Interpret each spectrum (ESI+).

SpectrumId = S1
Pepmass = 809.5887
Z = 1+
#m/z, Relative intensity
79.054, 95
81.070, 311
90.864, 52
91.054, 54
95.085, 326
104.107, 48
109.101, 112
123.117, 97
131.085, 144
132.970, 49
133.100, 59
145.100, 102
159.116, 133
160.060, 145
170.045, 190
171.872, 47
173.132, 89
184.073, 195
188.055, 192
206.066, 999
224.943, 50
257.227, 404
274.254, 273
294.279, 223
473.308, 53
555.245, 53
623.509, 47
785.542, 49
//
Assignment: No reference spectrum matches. No confident formula. Small ions: 170.045 C7H8NO4+, 159.116 C12H15+, 131.085 C10H11+, 123.117 C9H15+, 109.101 C8H13+, 95.085 C7H11+, 91.054 C7H7+, 81.070 C6H9+. RT = 19.9 min

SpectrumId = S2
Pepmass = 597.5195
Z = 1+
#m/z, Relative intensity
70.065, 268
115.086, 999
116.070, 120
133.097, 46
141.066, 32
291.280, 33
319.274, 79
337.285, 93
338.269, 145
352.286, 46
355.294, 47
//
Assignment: Ion C35H69N2O5+, likely [M+H]+ of C35H68N2O5; structure open. Likely class: Carboxylic acids and derivatives. Confidence 0.99. RT = 20.0 min.
Possible structures for C35H68N2O5 [M+H]+ (probability): 0.10 CCCCCCCCCCCCC(CC(=O)NC(CCCN)C(=O)O)OC(=O)CCCCCCCCCCCC(C)C (in silico); 0.05 CC(C)CCCCCCCCCCCC(=O)OC(CCCCCCCCCC(C)C)CC(=O)NC(CCCN)C(=O)O (in silico); 0.03 CCCCCCCCCCCCCCC(=O)OC(CCCCCCC)CCCCCCC(=O)NC(CCCN)C(=O)O; 0.03 5-amino-2-(9-undecanoyloxynonadecanoylamino)pentanoic acid, CCCCCCCCCCC(=O)OC(CCCCCCCCCC)CCCCCCCC(=O)NC(CCCN)C(=O)O; 0.79 other
Fragment ions: 355.294 C20H39N2O3+; 338.269 C20H36NO3+; 337.285 C20H37N2O2+; 319.274 C20H35N2O+; 133.097 C5H13N2O2+; 116.070 C5H10NO2+; 115.086 C5H11N2O+; 70.065 C4H8N+

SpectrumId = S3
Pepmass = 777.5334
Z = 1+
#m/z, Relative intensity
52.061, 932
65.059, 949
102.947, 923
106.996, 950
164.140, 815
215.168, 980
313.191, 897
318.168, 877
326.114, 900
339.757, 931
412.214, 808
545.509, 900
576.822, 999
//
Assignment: Ion formula probably C39H78NaO13+. This ion alone may not settle the call. RT = 20.0 min

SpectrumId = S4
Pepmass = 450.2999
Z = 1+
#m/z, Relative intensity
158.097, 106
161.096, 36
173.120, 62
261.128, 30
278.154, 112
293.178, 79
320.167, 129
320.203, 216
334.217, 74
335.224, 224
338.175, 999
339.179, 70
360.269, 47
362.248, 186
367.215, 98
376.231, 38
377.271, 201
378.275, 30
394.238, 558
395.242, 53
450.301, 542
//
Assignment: Ion C29H40NO3+, likely [M+H]+ of C29H39NO3; structure open. Confidence 0.73. RT = 20.1 min.
Fragment ions: 450.301 C29H40NO3+ (precursor); 394.238 C25H32NO3+; 377.271 C26H35NO+•; 362.248 C25H32NO+; 360.269 C26H34N+; 338.175 C21H24NO3+; 335.224 C23H29NO+•; 334.217 C23H28NO+; 278.154 C19H20NO+; 158.097 C11H12N+

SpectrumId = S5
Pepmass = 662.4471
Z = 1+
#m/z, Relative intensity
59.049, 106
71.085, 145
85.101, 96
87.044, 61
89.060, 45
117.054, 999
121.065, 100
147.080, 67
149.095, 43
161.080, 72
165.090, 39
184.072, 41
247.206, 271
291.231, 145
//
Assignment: Tentatively CCCCCCCCCc1ccc(OCCOCCOCCOCCOCCOCCOCCOCCOCC(=O)OC)cc1 or a related isomer (C34H60O11, [M+NH4]+). Confidence 0.52. RT = 20.1 min.
Possible structures for C34H60O11 [M+NH4]+ (probability): 0.40 CCCCCCCCCc1ccc(OCCOCCOCCOCCOCCOCCOCCOCCOCC(=O)OC)cc1; 0.05 CCCCCCCCCc1ccc(OCCOCCOCCOCCOCCOCCOCCOCCOCCC(=O)O)cc1; 0.03 CCC(C)(C)CC(C)(C)c1ccc(OCCOCCOCCOCCOCCOCCOCCOCCOCC(=O)OC)cc1 (in silico); 0.52 other
Fragment ions: 291.231 C19H31O2+; 247.206 C17H27O+; 161.080 C7H13O4+; 149.095 C10H13O+; 147.080 C10H11O+; 121.065 C8H9O+; 117.054 C5H9O3+; 89.060 C4H9O2+; 87.044 C4H7O2+; 85.101 C6H13+; 71.085 C5H11+; 59.049 C3H7O+

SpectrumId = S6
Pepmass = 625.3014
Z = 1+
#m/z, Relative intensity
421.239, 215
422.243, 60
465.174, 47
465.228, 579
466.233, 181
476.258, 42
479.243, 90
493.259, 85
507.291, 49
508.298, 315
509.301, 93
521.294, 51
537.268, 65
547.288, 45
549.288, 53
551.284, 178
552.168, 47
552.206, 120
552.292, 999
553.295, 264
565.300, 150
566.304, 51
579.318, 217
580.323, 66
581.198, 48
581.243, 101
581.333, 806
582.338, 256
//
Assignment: Ion formula probably C36H41N4O6+. A better scan would help confirm this. RT = 20.2 min

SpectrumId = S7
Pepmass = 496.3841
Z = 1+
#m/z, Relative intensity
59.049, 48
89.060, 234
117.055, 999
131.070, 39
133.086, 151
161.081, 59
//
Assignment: Likely CCCCCCCCCCCCOCCOCCOCCOCCOCCOCC(=O)OC or a close isomer (C25H50O8, [M+NH4]+). Likely class: Carboxylic acids and derivatives. Confidence 0.71. RT = 20.2 min.
Possible structures for C25H50O8 [M+NH4]+ (probability): 0.71 CCCCCCCCCCCCOCCOCCOCCOCCOCCOCC(=O)OC; 0.29 other
Fragment ions: 161.081 C7H13O4+; 133.086 C6H13O3+; 117.055 C5H9O3+; 89.060 C4H9O2+; 59.049 C3H7O+

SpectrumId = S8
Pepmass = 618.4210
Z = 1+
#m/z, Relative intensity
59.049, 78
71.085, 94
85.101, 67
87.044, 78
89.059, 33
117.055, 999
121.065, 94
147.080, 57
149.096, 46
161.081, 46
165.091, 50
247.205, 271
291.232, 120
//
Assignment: Tentatively CCCCCCCCCc1ccc(OCCOCCOCCOCCOCCOCCOCCOCC(=O)OC)cc1 or a related isomer (C32H56O10, [M+NH4]+). Likely class: Phenol ethers. Confidence 0.53. RT = 20.2 min.
Possible structures for C32H56O10 [M+NH4]+ (probability): 0.35 CCCCCCCCCc1ccc(OCCOCCOCCOCCOCCOCCOCCOCC(=O)OC)cc1; 0.07 CCCCCCCCCc1ccc(OCCOCCOCCOCCOCCOCCOCCOCCC(=O)O)cc1; 0.58 other
Fragment ions: 291.232 C19H31O2+; 247.205 C17H27O+; 165.091 C10H13O2+; 161.081 C7H13O4+; 149.096 C10H13O+; 147.080 C10H11O+; 121.065 C8H9O+; 117.055 C5H9O3+; 87.044 C4H7O2+; 85.101 C6H13+; 71.085 C5H11+; 59.049 C3H7O+

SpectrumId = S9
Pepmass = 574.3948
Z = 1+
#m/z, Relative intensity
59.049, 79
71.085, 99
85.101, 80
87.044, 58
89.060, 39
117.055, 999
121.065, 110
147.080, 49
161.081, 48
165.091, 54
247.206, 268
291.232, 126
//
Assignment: Tentatively CCCCCCCCCc1ccc(OCCOCCOCCOCCOCCOCCOCC(=O)OC)cc1 or a related isomer (C30H52O9, [M+NH4]+). Confidence 0.53. RT = 20.2 min.
Possible structures for C30H52O9 [M+NH4]+ (probability): 0.41 CCCCCCCCCc1ccc(OCCOCCOCCOCCOCCOCCOCC(=O)OC)cc1; 0.19 CCCCCCCCCc1ccc(OCCOCCOCCOCCOCCOCCOCCC(=O)O)cc1; 0.40 other
Fragment ions: 291.232 C19H31O2+; 247.206 C17H27O+; 165.091 C10H13O2+; 161.081 C7H13O4+; 147.080 C10H11O+; 121.065 C8H9O+; 117.055 C5H9O3+; 87.044 C4H7O2+; 85.101 C6H13+; 71.085 C5H11+; 59.049 C3H7O+

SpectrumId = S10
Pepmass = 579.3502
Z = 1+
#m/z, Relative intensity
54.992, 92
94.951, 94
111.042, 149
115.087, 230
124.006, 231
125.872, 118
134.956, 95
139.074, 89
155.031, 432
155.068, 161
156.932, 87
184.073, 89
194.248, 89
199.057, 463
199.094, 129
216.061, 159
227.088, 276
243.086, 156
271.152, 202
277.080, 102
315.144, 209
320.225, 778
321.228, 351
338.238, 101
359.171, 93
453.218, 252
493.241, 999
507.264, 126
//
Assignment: Tentatively CCCCCCCCCc1ccc(OCCOCCOCCOCCOCCOCCOCC(=O)OC)cc1 or a related isomer (C30H52O9, [M+Na]+). Likely class: Phenol ethers. This ion alone may not settle the call. Confidence 0.52. RT = 20.2 min.
Fragment ions: 493.241 C24H38NaO9+; 359.171 C17H27O8+; 315.144 C15H23O7+; 271.152 C12H24NaO5+; 243.086 C11H15O6+; 227.088 C9H16NaO5+; 199.094 C8H16NaO4+; 199.057 C7H12NaO5+; 155.068 C6H12NaO3+; 155.031 C5H8NaO4+; 139.074 C6H12NaO2+; 111.042 C4H8NaO2+

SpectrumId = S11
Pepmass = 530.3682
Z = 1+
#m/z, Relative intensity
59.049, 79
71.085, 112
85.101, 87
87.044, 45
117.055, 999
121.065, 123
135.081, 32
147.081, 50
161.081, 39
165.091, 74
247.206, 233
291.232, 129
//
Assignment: Tentatively CCCCCCCCCc1ccc(OCCOCCOCCOCCOCCOCC(=O)OC)cc1 or a related isomer (C28H48O8, [M+NH4]+). Confidence 0.51. RT = 20.2 min.
Possible structures for C28H48O8 [M+NH4]+ (probability): 0.27 CCCCCCCCCc1ccc(OCCOCCOCCOCCOCCOCC(=O)OC)cc1; 0.09 CCCCCCC(C)(C)c1ccc(OCCOCCOCCOCCOCCOCC(=O)OC)cc1 (in silico); 0.64 other
Fragment ions: 291.232 C19H31O2+; 247.206 C17H27O+; 165.091 C10H13O2+; 147.081 C10H11O+; 121.065 C8H9O+; 117.055 C5H9O3+; 87.044 C4H7O2+; 85.101 C6H13+; 71.085 C5H11+; 59.049 C3H7O+

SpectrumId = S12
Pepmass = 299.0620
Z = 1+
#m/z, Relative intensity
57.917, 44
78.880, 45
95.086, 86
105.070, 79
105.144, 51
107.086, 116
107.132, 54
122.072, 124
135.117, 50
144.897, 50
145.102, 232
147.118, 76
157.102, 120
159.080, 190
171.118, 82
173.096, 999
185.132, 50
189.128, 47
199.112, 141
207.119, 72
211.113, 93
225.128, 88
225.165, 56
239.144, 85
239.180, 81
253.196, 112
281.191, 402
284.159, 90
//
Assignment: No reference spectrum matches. No confident formula. Small ions: 95.086 C7H11+. RT = 20.3 min

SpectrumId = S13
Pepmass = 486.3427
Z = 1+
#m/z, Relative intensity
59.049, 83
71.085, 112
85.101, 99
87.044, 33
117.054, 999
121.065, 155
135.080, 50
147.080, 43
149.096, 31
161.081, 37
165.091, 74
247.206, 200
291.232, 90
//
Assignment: Tentatively CCCCCCCCCc1ccc(OCCOCCOCCOCCOCC(=O)OC)cc1 or a related isomer (C26H44O7, [M+NH4]+). Confidence 0.52. RT = 20.4 min.
Possible structures for C26H44O7 [M+NH4]+ (probability): 0.27 CCCCCCCCCc1ccc(OCCOCCOCCOCCOCC(=O)OC)cc1; 0.73 other
Fragment ions: 291.232 C19H31O2+; 247.206 C17H27O+; 165.091 C10H13O2+; 147.080 C10H11O+; 135.080 C9H11O+; 121.065 C8H9O+; 117.054 C5H9O3+; 85.101 C6H13+; 71.085 C5H11+; 59.049 C3H7O+

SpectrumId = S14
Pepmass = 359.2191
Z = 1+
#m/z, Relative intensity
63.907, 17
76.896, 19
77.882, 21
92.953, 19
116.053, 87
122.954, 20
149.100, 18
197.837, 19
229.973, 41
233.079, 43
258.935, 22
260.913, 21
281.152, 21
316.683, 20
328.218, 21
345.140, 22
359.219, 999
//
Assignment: Ion formula probably C20H32NaO4+. RT = 20.5 min

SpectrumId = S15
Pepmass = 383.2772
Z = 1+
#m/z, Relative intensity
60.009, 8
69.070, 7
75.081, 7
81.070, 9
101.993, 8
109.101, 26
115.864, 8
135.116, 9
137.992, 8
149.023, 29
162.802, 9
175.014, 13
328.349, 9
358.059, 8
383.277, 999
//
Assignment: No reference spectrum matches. No confident formula. Small ions: 149.023 C8H5O3+, 135.116 C10H15+, 109.101 C8H13+, 81.070 C6H9+, 69.070 C5H9+. RT = 20.7 min

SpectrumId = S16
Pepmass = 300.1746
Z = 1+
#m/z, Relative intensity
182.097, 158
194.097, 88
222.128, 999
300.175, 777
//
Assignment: Ion C22H22N+, likely [M+H]+ of C22H21N; structure open. Confidence 0.86. RT = 20.7 min.
Fragment ions: 300.175 C22H22N+ (precursor); 222.128 C16H16N+; 194.097 C14H12N+; 182.097 C13H12N+

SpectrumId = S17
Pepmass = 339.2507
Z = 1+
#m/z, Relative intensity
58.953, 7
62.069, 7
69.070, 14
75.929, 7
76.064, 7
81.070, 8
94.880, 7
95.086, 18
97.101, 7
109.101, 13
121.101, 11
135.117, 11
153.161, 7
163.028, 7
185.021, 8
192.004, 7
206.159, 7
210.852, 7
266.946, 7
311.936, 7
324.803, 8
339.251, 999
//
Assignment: Ion formula probably C18H36NaO4+. RT = 20.8 min

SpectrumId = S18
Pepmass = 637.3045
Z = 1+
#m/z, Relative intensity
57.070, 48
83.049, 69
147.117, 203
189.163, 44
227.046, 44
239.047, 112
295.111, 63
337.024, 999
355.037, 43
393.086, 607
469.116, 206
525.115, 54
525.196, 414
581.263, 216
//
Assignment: Ion C33H51O8P2+, likely [M+H]+ of C33H50O8P2; structure open. A better scan would help confirm this. Confidence 0.74. RT = 20.9 min.
Possible structures for C33H50O8P2 [M+H]+ (probability): 0.35 CC(C)(C)c1ccc(OP2(=O)OCC3(CO2)COP(=O)(Oc2ccc(C(C)(C)C)cc2C(C)(C)C)OC3)c(C(C)(C)C)c1; 0.65 other
Fragment ions: 469.116 C21H27O8P2+; 393.086 C15H23O8P2+; 337.024 C11H15O8P2+; 295.111 C22H15O+; 239.047 C11H12O4P+; 227.046 C10H12O4P+; 189.163 C14H21+; 147.117 C11H15+; 83.049 C5H7O+; 57.070 C4H9+

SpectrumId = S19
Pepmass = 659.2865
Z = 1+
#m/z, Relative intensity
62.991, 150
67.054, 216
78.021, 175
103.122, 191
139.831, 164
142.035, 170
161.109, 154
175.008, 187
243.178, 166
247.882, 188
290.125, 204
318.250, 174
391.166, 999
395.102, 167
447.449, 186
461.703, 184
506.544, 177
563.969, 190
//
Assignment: Ion formula probably C33H50NaO8P2+. This ion alone may not settle the call. RT = 20.9 min

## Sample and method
Source given for the study: environmental samples
Acquired on: Q Exactive
Study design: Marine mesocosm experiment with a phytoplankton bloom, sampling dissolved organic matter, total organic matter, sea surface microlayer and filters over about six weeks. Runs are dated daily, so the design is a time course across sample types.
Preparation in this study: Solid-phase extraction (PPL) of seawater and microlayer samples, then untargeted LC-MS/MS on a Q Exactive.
This injection: setting: seaspray mesocosm; extract: solid-phase extraction (PPL); material: total organic matter
Dataset: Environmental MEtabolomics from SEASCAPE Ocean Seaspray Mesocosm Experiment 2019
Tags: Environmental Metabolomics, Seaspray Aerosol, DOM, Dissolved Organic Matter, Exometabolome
